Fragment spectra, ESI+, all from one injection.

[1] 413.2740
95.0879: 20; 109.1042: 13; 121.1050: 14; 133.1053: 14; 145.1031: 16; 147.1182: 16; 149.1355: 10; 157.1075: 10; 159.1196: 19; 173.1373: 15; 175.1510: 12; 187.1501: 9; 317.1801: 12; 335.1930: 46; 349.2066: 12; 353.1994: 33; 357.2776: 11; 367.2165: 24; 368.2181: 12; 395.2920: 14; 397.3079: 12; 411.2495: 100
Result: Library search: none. No confident formula. Small ions: 147.1182 C11H15+, 145.1031 C11H13+. It comes off at 5.9 min.

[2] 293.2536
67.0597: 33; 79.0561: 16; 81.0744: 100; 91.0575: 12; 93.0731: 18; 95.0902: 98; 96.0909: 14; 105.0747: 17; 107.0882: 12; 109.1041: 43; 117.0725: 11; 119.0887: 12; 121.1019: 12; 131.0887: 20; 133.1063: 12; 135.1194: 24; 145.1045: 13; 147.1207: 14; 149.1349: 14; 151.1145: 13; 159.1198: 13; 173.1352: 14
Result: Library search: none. No confident formula. Small ions: 79.0561 C6H7+. It comes off at 5.9 min.

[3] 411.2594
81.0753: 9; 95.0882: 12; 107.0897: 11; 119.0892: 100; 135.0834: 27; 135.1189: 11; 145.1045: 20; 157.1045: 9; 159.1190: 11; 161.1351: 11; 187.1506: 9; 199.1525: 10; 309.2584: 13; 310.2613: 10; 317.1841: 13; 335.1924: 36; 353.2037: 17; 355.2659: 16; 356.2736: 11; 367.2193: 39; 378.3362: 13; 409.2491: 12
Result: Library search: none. No confident formula. Small ions: 135.1189 C10H15+. It comes off at 6.0 min.

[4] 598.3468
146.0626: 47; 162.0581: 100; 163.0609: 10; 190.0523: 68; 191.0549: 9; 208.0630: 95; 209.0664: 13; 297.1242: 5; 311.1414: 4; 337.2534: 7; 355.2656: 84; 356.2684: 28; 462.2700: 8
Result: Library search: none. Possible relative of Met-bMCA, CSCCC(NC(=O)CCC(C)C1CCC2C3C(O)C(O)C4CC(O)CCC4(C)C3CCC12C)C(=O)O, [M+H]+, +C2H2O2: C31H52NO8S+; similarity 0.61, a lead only. No confident formula. It comes off at 6.0 min.

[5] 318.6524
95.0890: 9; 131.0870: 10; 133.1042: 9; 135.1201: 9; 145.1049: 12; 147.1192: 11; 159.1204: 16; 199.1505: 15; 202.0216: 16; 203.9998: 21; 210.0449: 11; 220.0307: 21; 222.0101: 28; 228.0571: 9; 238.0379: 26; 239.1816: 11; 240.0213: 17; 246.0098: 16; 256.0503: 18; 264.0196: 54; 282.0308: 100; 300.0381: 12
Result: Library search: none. No confident formula. It comes off at 6.0 min.

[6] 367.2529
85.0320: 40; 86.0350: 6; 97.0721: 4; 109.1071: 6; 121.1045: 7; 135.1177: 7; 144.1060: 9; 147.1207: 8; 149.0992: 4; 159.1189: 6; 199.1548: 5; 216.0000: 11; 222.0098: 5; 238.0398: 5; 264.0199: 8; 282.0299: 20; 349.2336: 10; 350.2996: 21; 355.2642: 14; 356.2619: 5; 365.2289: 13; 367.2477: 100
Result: Tentative composition C21H35O5+. This scan alone may not settle the call. Some main peaks are unassigned, so the spectrum may be mixed. It comes off at 6.1 min.

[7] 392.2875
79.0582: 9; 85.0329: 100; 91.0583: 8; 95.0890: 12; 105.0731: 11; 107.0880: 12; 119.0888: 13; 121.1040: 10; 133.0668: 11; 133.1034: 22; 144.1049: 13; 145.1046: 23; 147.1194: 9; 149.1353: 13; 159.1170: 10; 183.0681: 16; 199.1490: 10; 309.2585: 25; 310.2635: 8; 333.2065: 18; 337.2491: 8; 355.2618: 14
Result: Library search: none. No confident formula. It comes off at 6.1 min.

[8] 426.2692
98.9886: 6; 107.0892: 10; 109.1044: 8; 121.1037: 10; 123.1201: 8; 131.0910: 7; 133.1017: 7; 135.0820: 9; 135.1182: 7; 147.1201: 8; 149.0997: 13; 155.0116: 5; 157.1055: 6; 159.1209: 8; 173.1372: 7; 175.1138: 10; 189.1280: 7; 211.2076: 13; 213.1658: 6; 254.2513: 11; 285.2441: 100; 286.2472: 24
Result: Tentative composition C26H36NO4+. This scan alone may not settle the call. It comes off at 6.1 min.

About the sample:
Source: Mus musculus
Instrument: impact
Preparation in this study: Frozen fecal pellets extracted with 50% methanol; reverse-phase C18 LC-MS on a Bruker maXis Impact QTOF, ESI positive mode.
Method: LC-MS C18 positive ESI, maXis Impact
Treatment: uninfected control
Time: day 49 post-infection
Latitude and longitude as deposited: 32.84 N, 117.26 W
Health: healthy
Material: feces
Extract: 50% methanol
Infection phase: post
MassIVE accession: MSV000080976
